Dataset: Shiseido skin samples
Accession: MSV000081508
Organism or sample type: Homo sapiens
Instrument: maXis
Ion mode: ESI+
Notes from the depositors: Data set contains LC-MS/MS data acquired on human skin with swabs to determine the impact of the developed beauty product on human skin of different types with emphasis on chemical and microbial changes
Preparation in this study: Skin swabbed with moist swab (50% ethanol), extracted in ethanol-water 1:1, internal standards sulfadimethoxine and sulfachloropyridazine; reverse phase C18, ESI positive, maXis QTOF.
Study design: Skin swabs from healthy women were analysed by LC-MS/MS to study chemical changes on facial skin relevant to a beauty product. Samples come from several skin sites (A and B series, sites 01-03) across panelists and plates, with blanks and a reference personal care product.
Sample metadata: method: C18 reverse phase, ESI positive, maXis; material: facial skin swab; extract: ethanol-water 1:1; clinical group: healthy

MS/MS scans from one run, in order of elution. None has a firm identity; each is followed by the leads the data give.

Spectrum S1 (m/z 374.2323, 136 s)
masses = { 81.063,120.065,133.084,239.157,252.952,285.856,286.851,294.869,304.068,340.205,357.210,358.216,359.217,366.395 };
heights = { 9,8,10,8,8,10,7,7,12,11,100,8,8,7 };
Low-mass fragments fit 120.065 C4H10NO3+. Candidate ion formulas, none certain: C22H32NO4+ 0.12.

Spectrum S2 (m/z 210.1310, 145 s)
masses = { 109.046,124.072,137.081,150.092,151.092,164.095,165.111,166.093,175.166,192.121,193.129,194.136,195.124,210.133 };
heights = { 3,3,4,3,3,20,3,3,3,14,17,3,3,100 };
Precursor loses H2O to 192.121, CH3NO to 165.111.

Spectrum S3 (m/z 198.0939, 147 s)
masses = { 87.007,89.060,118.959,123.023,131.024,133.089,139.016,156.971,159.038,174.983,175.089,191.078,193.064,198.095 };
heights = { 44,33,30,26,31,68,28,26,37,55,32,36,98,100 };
Not annotated.

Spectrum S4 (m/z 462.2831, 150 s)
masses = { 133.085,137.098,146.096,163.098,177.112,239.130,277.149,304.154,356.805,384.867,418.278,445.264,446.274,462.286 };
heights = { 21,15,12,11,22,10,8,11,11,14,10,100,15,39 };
Low-mass fragments fit 137.098 C9H13O+.

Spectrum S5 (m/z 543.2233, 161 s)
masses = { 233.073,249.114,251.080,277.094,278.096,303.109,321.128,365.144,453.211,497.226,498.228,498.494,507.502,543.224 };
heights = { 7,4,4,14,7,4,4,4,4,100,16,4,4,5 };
Candidate ion formulas, none certain: C33H32N2NaO4+ 0.31.

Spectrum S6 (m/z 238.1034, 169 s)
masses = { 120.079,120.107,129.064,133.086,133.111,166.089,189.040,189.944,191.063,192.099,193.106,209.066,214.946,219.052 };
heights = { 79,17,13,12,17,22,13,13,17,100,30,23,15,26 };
Precursor loses CH2O2 to 192.099. Candidate ion formulas, none certain: C7H16N3O6+ 0.13.

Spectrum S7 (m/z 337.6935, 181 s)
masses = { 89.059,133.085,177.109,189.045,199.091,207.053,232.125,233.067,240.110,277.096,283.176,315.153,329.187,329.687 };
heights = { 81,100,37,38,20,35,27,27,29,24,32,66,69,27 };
Low-mass fragments fit 89.059 C4H9O2+. Possible markers: 89.059 (polyethylene glycol unit).

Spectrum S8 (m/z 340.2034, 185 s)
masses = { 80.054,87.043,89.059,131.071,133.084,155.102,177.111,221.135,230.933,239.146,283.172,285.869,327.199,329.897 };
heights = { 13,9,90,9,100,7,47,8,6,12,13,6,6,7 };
Low-mass fragments fit 89.059 C4H9O2+, 87.043 C4H7O2+. Possible markers: 89.059 (polyethylene glycol unit).

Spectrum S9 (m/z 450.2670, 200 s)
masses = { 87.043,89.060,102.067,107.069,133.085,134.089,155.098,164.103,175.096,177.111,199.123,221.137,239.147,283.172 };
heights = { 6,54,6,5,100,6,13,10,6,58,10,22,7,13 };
Low-mass fragments fit 107.069 C4H11O3+, 89.060 C4H9O2+, 87.043 C4H7O2+. Possible markers: 89.060 (polyethylene glycol unit).

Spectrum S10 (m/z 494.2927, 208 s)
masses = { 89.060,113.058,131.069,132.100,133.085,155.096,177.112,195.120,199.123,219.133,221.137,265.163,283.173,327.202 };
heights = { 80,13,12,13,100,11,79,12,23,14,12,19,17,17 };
Low-mass fragments fit 89.060 C4H9O2+. Possible markers: 89.060 (polyethylene glycol unit).

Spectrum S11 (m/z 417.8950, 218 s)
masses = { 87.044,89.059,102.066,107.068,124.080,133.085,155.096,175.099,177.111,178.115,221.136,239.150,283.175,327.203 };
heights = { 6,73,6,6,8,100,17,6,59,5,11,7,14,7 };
Low-mass fragments fit 89.059 C4H9O2+, 87.044 C4H7O2+. Possible markers: 89.059 (polyethylene glycol unit).

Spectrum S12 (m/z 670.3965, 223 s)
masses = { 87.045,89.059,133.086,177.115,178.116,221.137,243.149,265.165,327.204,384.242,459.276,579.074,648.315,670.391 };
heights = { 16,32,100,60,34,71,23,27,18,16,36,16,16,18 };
assignment = ["C4H7O2+","C4H9O2+","C6H13O3+","","","C10H21O5+","","C12H25O6+","C14H31O8+","","C20H43O11+","","",""]
Ion formula probably C31H60NO14+. A better scan would help confirm this.

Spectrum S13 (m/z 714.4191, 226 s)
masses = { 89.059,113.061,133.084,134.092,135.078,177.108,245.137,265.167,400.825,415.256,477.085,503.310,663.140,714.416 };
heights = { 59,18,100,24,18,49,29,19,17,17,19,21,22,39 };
Low-mass fragments fit 89.059 C4H9O2+. Possible markers: 89.059 (polyethylene glycol unit).

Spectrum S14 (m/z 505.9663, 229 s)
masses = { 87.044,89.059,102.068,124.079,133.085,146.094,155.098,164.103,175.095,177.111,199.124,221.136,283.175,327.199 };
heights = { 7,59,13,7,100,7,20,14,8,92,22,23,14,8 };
Low-mass fragments fit 89.059 C4H9O2+, 87.044 C4H7O2+. Possible markers: 89.059 (polyethylene glycol unit).

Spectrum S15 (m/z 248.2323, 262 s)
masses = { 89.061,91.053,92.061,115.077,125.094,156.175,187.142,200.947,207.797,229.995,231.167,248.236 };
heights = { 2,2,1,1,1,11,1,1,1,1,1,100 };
Low-mass fragments fit 156.175 C10H22N+, 89.061 C4H9O2+. Possible markers: 89.061 (polyethylene glycol unit).

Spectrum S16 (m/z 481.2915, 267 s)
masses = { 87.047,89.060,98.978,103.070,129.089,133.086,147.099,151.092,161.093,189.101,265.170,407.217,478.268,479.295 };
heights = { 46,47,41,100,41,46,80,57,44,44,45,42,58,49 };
Low-mass fragments fit 89.060 C4H9O2+. Possible markers: 89.060 (polyethylene glycol unit).

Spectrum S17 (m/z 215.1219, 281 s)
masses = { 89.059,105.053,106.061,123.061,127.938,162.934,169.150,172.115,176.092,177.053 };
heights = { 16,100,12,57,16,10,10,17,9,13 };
Precursor loses HNCO to 172.115. Low-mass fragments fit 105.053 C4H9O3+.

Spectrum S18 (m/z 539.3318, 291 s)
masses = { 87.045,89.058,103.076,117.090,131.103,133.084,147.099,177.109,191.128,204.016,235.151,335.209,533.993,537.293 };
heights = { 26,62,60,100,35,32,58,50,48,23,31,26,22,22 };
Low-mass fragments fit 89.058 C4H9O2+, 87.045 C4H7O2+. Possible markers: 89.058 (polyethylene glycol unit).

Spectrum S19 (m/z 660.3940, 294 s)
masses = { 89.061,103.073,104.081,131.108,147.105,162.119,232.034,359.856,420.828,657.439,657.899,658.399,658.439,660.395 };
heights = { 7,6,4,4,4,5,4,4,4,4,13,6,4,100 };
Low-mass fragments fit 104.081 C3H10N3O+, 89.061 C4H9O2+. Possible markers: 89.061 (polyethylene glycol unit).

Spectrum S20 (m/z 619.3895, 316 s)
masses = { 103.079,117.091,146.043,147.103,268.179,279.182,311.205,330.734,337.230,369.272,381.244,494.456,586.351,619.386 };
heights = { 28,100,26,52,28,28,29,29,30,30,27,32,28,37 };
Not annotated.

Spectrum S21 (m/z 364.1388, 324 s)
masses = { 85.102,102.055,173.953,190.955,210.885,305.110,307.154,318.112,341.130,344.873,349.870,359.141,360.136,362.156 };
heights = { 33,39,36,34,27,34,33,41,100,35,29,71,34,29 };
Low-mass fragments fit 102.055 C4H8NO2+, 85.102 C6H13+.

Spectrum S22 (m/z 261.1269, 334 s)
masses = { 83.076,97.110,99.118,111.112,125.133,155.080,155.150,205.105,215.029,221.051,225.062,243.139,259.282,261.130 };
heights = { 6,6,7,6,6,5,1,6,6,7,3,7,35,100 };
Low-mass fragments fit 125.133 C9H17+, 99.118 C7H15+.

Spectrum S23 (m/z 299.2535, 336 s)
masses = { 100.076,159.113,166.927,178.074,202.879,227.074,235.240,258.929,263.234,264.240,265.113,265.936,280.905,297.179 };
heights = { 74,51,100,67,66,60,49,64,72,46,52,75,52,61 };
Precursor loses 2 H2O to 263.234.

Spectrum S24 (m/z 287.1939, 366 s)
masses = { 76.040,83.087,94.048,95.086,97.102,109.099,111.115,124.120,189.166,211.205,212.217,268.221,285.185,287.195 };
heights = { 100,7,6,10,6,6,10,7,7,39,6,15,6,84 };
Low-mass fragments fit 111.115 C8H15+, 95.086 C7H11+, 83.087 C6H11+, 76.040 C2H6NO2+. Candidate ion formulas, none certain: C14H27N2O4+ 0.11.

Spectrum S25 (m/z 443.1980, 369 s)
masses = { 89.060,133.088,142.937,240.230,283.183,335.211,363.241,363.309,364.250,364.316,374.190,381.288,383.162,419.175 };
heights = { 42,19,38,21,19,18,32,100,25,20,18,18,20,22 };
Precursor loses SO3 to 363.241. Low-mass fragments fit 89.060 C4H9O2+. Possible markers: 89.060 (polyethylene glycol unit).

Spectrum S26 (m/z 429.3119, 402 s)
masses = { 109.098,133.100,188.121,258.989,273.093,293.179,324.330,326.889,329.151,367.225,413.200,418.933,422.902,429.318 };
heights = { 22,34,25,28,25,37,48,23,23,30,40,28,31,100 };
Unassigned.

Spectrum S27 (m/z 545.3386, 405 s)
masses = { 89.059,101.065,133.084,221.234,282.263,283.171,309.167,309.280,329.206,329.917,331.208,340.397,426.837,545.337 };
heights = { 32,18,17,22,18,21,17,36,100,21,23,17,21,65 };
Precursor loses C12H20O10 to 221.234. Low-mass fragments fit 89.059 C4H9O2+. Possible markers: 89.059 (polyethylene glycol unit).

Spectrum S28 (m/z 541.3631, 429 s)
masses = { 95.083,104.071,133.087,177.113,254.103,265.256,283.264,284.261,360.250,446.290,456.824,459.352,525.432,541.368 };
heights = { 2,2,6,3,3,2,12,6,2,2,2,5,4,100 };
Low-mass fragments fit 104.071 C4H10NO2+.

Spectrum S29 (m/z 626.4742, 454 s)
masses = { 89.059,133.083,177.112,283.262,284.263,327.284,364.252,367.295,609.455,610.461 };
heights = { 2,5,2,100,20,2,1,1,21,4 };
Ion formula probably C32H66NO10+. The selected precursor is its M+2 isotope peak.
